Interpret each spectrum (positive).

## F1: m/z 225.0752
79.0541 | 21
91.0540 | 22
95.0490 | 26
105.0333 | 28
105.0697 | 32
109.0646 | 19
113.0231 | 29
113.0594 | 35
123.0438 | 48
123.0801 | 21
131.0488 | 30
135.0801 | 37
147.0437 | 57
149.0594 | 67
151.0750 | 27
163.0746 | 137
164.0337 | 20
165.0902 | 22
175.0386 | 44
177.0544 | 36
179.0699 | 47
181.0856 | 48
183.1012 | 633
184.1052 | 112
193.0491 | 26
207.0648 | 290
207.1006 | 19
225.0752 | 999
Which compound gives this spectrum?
Ion C11H13O5+, likely [M+H]+ of C11H12O5; structure open. Elutes at 217 s.

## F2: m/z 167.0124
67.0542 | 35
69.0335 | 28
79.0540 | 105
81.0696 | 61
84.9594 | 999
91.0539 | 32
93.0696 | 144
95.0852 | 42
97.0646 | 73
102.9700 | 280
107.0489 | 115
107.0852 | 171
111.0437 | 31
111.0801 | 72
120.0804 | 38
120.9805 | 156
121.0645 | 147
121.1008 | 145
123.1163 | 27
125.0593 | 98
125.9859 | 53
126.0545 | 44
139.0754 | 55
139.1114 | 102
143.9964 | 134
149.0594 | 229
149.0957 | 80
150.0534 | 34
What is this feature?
Probably not a sample metabolite as such: calcium adduct ion, CaC5H7N2O2+. Confidence 0.54. Elutes at 215 s.

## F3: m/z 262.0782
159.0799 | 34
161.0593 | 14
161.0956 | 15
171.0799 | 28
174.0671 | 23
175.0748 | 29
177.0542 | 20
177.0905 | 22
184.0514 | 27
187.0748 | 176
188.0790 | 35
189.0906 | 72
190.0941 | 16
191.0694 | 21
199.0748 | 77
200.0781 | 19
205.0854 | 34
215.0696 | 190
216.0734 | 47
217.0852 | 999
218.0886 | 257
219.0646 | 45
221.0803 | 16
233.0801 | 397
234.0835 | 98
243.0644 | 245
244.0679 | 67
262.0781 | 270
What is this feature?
Ion C14H13O5+, likely [M+H]+ of C14H12O5; structure open. What was isolated is the M+1 isotope of that ion. Confidence 0.84. Elutes at 213 s.

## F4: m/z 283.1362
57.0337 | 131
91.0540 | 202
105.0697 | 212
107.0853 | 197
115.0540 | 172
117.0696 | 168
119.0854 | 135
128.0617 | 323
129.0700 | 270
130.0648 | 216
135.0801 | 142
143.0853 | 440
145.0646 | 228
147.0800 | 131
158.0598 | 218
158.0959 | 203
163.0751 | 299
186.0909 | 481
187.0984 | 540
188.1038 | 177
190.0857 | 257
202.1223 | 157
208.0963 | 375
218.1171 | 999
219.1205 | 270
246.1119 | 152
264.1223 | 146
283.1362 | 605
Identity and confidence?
Fragments with one fitting formula: 135.0801 C9H11O+, 119.0854 C9H11+, 117.0696 C9H9+, 107.0853 C8H11+, 105.0697 C8H9+, 91.0540 C7H7+, 57.0337 C3H5O+. Often a marker: 91.0540 (benzyl or tropylium); isomers are possible. No formula scored well. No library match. Elutes at 217 s.

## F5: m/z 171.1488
55.0544 | 50 [C4H7+]
57.0700 | 31 [C4H9+]
67.0542 | 31 [C5H7+]
69.0698 | 28
72.0442 | 421 [C3H6NO+ (C6H13N lost)]
81.0697 | 27
83.0853 | 117 [C6H11+ (C3H8N2O lost)]
89.0707 | 721 [C3H9N2O+ (C6H10 lost)]
97.0073 | 56
97.0645 | 26
100.1119 | 55 [C6H14N+ (C3H5NO lost)]
107.0852 | 33 [C8H11+ (CH8N2O lost)]
109.1009 | 55 [C8H13+ (CH6N2O lost)]
111.0438 | 58
111.0805 | 27
120.0232 | 30
125.0594 | 64
125.0957 | 42 [C8H13O+ (CH6N2 lost)]
125.9607 | 36
130.0076 | 43
130.0495 | 24
130.9661 | 67
143.0850 | 28
148.0182 | 95
148.9766 | 209
153.0544 | 34
153.0907 | 38
171.1487 | 999 [C9H19N2O+ (precursor)]
Which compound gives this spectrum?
Tentatively 3-Cyclohexyl-1,1-dimethylurea, CN(C)C(=O)NC1CCCCC1 (C9H18N2O, [M+H]+). Confidence 0.52. Elutes at 212 s.
Structure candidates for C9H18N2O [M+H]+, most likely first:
  3-Cyclohexyl-1,1-dimethylurea, CN(C)C(=O)NC1CCCCC1 (52%)
  none of these (48%)

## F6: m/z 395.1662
81.0703 | 18
95.0492 | 13
123.0438 | 27
125.0206 | 223 [C4H6NaO3+]
133.0649 | 14
151.0740 | 17
161.0591 | 31
163.0733 | 13
183.1009 | 29
202.0860 | 15
214.0026 | 18
226.1225 | 19
275.1248 | 908 [C14H20NaO4+]
276.1281 | 78
359.1454 | 999
360.1488 | 133
377.1554 | 189 [C18H26NaO7+ (H2O lost)]
377.1971 | 12
378.1573 | 18
395.1643 | 367 [C18H28NaO8+ (precursor)]
Annotation?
Ion C18H28NaO8+, likely [M+Na]+ of C18H28O8; structure open. Confidence 0.82. Elutes at 217 s.

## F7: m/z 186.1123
57.0700 | 999 [C4H9+]
67.0542 | 383 [C5H7+]
72.0806 | 293 [C4H10N+]
73.0839 | 177
79.0541 | 147 [C6H7+]
81.0697 | 667 [C6H9+]
85.0282 | 491 [C4H5O2+]
85.0646 | 142 [C5H9O+]
93.0697 | 264 [C7H9+ (C2H7NO3 lost)]
95.0489 | 175 [C6H7O+ (C3H9NO2 lost)]
95.0853 | 240 [C7H11+ (C2H5NO3 lost)]
102.0548 | 798 [C4H8NO2+ (C5H8O lost)]
102.0911 | 935 [C5H12NO+ (C4H4O2 lost)]
107.0853 | 251 [C8H11+ (CH5NO3 lost)]
109.1010 | 119 [C8H13+ (CH3NO3 lost)]
121.1009 | 524
122.1041 | 108
123.0439 | 215 [C7H7O2+ (C2H9NO lost)]
123.0802 | 148 [C8H11O+ (CH5NO2 lost)]
123.1165 | 229
124.0471 | 161
125.0489 | 311
125.0594 | 106 [C7H9O2+ (C2H7NO lost)]
139.1115 | 219
149.0959 | 171
159.0802 | 137
167.1063 | 408
186.1092 | 650
What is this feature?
Ion C9H16NO3+, likely [M+H]+ of C9H15NO3; structure open. Confidence 0.79. Elutes at 217 s.
Structure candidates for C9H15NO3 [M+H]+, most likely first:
  CC(=O)CC(=O)NC(=O)CC(C)C (in silico) (7%)
  2-methyl-N-(3-oxobutanoyl)butanamide, CCC(C)C(=O)NC(=O)CC(C)=O (6%)
  N-(3-oxobutanoyl)pentanamide, CCCCC(=O)NC(=O)CC(C)=O (4%)
  none of these (83%)

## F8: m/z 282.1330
91.0540 | 129 [C7H7+]
105.0697 | 174 [C8H9+]
107.0853 | 117 [C8H11+]
117.0698 | 108 [C9H9+]
128.0617 | 159 [C10H8+•]
129.0697 | 120 [C10H9+]
130.0648 | 119 [C9H8N+]
133.0645 | 110 [C9H9O+]
135.0801 | 115 [C9H11O+]
139.0387 | 139 [C7H7O3+]
143.0850 | 217 [C11H11+]
145.0645 | 158 [C10H9O+]
158.0596 | 129
158.0960 | 114 [C11H12N+]
162.0637 | 103
163.0499 | 185
163.0750 | 204 [C10H11O2+]
179.0701 | 124 [C10H11O3+]
180.0738 | 114
186.0909 | 240 [C12H12NO+ (C2H8O4 lost)]
187.0985 | 236 [C12H13NO+•]
190.0849 | 137 [C11H12NO2+ (C3H8O3 lost)]
208.0963 | 212 [C11H14NO3+ (C3H6O2 lost)]
218.1171 | 480 [C13H16NO2+ (CH2O2 + H2O lost)]
219.1124 | 287
246.1117 | 109 [C14H16NO3+ (2 H2O lost)]
264.1220 | 147 [C14H18NO4+ (H2O lost)]
282.1326 | 999 [C14H20NO5+ (precursor)]
What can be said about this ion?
Ion C14H20NO5+, likely [M+H]+ of C14H19NO5; structure open. Confidence 0.71. Elutes at 219 s.

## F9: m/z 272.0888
86.0600 | 15
95.0852 | 15
109.1011 | 11
111.0803 | 12
148.0212 | 15
162.0158 | 897 [C6H5NNaO3+]
163.0197 | 23
165.0891 | 18
167.0959 | 11
176.0524 | 40
200.0536 | 10
202.0685 | 11
204.0476 | 16
209.1157 | 14
210.1208 | 11
211.1245 | 26
213.0755 | 132 [C11H12NNaO2+•]
214.0814 | 18
217.0793 | 24
226.1100 | 25
227.1174 | 25
245.0374 | 174
245.0741 | 18
253.1322 | 22
254.0783 | 42 [C13H13NNaO3+ (H2O lost)]
255.0624 | 13
272.0888 | 999 [C13H15NNaO4+ (precursor)]
What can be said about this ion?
Ion C13H15NNaO4+, likely [M+Na]+ of C13H15NO4; structure open. Another ion of the same compound would help confirm this. Confidence 0.79. Elutes at 218 s.

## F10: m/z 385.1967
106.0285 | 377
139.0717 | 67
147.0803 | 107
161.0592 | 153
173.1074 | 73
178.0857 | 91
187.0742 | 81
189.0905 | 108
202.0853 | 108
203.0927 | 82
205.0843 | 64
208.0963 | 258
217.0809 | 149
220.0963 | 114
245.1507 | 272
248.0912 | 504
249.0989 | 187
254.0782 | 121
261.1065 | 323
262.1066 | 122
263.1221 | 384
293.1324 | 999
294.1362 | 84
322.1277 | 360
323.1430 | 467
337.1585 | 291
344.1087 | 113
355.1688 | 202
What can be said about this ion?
Composition C18H29N2O7+; not identified further. A better scan would help confirm this. Elutes at 212 s.

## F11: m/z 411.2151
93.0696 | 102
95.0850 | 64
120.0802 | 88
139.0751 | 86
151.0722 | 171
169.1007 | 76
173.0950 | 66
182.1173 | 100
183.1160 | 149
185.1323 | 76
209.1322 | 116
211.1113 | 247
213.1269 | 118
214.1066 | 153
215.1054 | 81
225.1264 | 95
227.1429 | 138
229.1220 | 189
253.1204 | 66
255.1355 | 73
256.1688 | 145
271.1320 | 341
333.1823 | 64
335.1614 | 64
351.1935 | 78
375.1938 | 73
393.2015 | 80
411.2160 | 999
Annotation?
Losses from the precursor: 2 H2O to 375.1938, C2H4O2 to 351.1935. Fragments with one fitting formula: 169.1007 C13H13+, 139.0751 C8H11O2+, 120.0802 C8H10N+, 95.0850 C7H11+, 93.0696 C7H9+. Often a marker: 120.0802 (phenylalanine immonium); isomers are possible. No formula scored well. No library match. Elutes at 220 s.

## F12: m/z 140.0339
55.0544 | 10
56.9650 | 14
67.0541 | 23
69.0334 | 10
69.0698 | 14
70.0650 | 21
71.0126 | 102 [C3H3O2+ (C3H3NO lost)]
74.0963 | 18
79.0540 | 14
80.0493 | 10
81.0333 | 11
81.0698 | 15
83.0489 | 38
84.0442 | 39 [C4H6NO+ (C2O2 lost)]
93.0697 | 23
95.0488 | 23
95.0853 | 47
97.0281 | 12
97.0647 | 36
97.0756 | 15
98.0963 | 12
112.0390 | 762 [C5H6NO2+ (CO lost)]
113.0423 | 26
116.9657 | 81
122.0234 | 19
123.0437 | 15
123.0801 | 20
140.0338 | 999 [C6H6NO3+ (precursor)]
Identity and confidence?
Ion C6H6NO3+, likely [M+H]+ of C6H5NO3; structure open. Confidence 0.73. Elutes at 213 s.

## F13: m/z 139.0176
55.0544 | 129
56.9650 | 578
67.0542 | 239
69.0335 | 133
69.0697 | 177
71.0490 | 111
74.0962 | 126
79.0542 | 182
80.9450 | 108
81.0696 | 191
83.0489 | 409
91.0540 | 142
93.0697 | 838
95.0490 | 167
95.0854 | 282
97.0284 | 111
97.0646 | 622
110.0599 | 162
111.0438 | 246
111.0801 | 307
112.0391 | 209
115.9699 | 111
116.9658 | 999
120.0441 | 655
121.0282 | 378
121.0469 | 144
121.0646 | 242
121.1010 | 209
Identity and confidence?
Fragments with one fitting formula: 55.0544 C4H7+. No formula scored well. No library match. Elutes at 209 s.

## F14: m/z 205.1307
81.0698 | 18
105.0694 | 21
107.0489 | 15
112.0211 | 13
113.9632 | 19
118.0650 | 17
124.0389 | 31
131.0851 | 24
131.9742 | 14
135.0802 | 22
145.0648 | 19
145.0838 | 28
145.1008 | 23
146.0593 | 17
159.0802 | 44
159.1165 | 17
161.0957 | 15
163.0750 | 36
174.0546 | 66
177.0543 | 48
177.0903 | 51
178.1198 | 646 [C9H17NNaO+ (HCN lost)]
179.1234 | 35
187.0746 | 39
187.1110 | 22
188.0336 | 81
196.1304 | 20
205.1308 | 999 [C10H18N2NaO+ (precursor)]
Annotation?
Best ion formula, uncertain: C10H18N2NaO+. A better scan would help confirm this. Confidence 0.81. Elutes at 213 s.

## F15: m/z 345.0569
81.0696 | 49 [C6H9+]
102.0912 | 227
109.1010 | 60
119.0853 | 35 [C9H11+]
123.0436 | 57 [C7H7O2+]
123.1164 | 44
145.1005 | 50 [C11H13+]
151.0729 | 42
165.0880 | 38
177.0883 | 67
183.1016 | 48
187.1477 | 46
191.0699 | 104 [C11H11O3+]
207.0989 | 38
217.0851 | 151 [C13H13O3+]
219.0647 | 200 [C12H11O4+]
243.0640 | 74 [C14H11O4+]
244.1543 | 70
245.0442 | 56 [C13H9O5+]
254.0780 | 42
261.0751 | 340 [C14H13O5+ (CHNaO3 lost)]
263.0546 | 70 [C13H11O6+ (C2H3NaO2 lost)]
287.0539 | 66 [C15H11O6+ (H3NaO2 lost)]
305.0673 | 54
309.1838 | 37
327.0468 | 194 [C15H12NaO7+ (H2O lost)]
327.1944 | 73
345.0572 | 999 [C15H14NaO8+ (precursor)]
Best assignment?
Best ion formula, uncertain: C15H14NaO8+. A better scan would help confirm this. Confidence 0.79. Elutes at 215 s.
Structure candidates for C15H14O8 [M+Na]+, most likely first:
  COc1cc(O)c(C(=O)O)c(C2=CC(=O)OC2(C)CC(=O)O)c1 (19%)
  Altenuic acid IV, COc1cc(O)c(C(=O)O)c(C(=CC(=O)O)C(C)=CC(=O)O)c1 (9%)
  none of these (72%)

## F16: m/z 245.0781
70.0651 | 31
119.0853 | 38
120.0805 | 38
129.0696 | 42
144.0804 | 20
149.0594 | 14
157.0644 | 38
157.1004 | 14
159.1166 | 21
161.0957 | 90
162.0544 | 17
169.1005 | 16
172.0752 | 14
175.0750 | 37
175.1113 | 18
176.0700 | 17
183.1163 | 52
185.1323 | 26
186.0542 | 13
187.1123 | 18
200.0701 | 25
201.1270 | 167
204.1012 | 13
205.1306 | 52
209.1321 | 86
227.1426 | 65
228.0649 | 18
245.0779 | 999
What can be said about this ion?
Fragments with one fitting formula: 157.1004 C12H13+, 129.0696 C10H9+, 119.0853 C9H11+, 70.0651 C4H8N+. Often a marker: 70.0651 (proline immonium); isomers are possible. No formula scored well. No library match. Elutes at 218 s.

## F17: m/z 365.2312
81.0697 | 142 [C6H9+]
93.0697 | 93 [C7H9+]
95.0489 | 157 [C6H7O+]
95.0853 | 95 [C7H11+]
105.0697 | 88 [C8H9+]
107.0853 | 120 [C8H11+]
109.1010 | 194 [C8H13+]
119.0852 | 183 [C9H11+]
121.1009 | 238 [C9H13+]
123.0437 | 343 [C7H7O2+]
133.1008 | 117 [C10H13+]
141.0543 | 182 [C7H9O3+]
145.1010 | 130 [C11H13+]
147.1164 | 148 [C11H15+]
149.1322 | 97 [C11H17+]
153.0403 | 999
159.1162 | 98 [C12H15+]
187.1476 | 135 [C14H19+]
189.1635 | 326 [C14H21+]
203.1063 | 82 [C13H15O2+]
221.1164 | 209 [C13H17O3+]
225.1269 | 90
243.1374 | 84
293.1895 | 77 [C21H25O+ (H8O4 lost)]
311.1992 | 182 [C21H27O2+ (3 H2O lost)]
329.2102 | 449 [C21H29O3+ (2 H2O lost)]
347.2203 | 295 [C21H31O4+ (H2O lost)]
365.2321 | 74 [C21H33O5+ (precursor)]
Best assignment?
Ion C21H33O5+, likely [M+H]+ of C21H32O5; structure open. Confidence 0.90. Elutes at 219 s.

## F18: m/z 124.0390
53.0388 | 25 [C4H5+ (C2HNO2 lost)]
54.0340 | 14 [C3H4N+ (C3H2O2 lost)]
55.0181 | 45 [C3H3O+ (C3H3NO lost)]
55.0544 | 12
56.0497 | 12
67.0542 | 42
68.0495 | 27 [C4H6N+ (C2O2 lost)]
69.0333 | 23 [C4H5O+ (C2HNO lost)]
69.0698 | 9
78.0338 | 5 [C5H4N+ (CH2O2 lost)]
79.0541 | 43
80.0493 | 45 [C5H6N+ (CO2 lost)]
81.0697 | 72
82.0650 | 11
83.0489 | 23
95.0489 | 62
95.0852 | 25
96.0441 | 117 [C5H6NO+ (CO lost)]
97.0283 | 24 [C5H5O2+ (HCN lost)]
97.0646 | 22
97.1010 | 6
107.0489 | 10
107.0853 | 14
124.0390 | 999 [C6H6NO2+ (precursor)]
Identity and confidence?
Tentatively nicotinic acid, O=C(O)c1cccnc1 (C6H5NO2, [M+H]+). A better scan would help confirm this. Confidence 0.67. Elutes at 220 s.
Structure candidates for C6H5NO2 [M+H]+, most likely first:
  nicotinic acid, O=C(O)c1cccnc1 (67%)
  Isonicotinic acid, O=C(O)c1ccncc1 (6%)
  none of these (27%)

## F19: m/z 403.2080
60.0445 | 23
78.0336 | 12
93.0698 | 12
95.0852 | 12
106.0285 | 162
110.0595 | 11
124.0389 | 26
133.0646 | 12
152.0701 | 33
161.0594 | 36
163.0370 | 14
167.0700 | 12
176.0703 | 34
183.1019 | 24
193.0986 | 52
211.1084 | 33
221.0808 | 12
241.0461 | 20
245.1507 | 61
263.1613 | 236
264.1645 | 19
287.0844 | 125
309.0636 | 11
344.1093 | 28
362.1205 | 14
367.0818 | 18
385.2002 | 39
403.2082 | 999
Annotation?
Composition C21H32NaO6+; not identified further. A better scan would help confirm this. Elutes at 216 s.

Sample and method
Organism or sample type: Alternaria
MS platform: Q Exactive
Preparation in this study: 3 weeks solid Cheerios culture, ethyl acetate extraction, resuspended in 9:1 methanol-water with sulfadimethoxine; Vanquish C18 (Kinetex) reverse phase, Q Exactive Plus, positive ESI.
Sample: extract: ethyl acetate; time: 3 weeks; method: C18 reverse phase, positive ESI, Q Exactive; material: fungal culture extract
Dataset: Chemical and Genetic Fungal Diversity
Keywords: LCMS, ALTERNARIA
MassIVE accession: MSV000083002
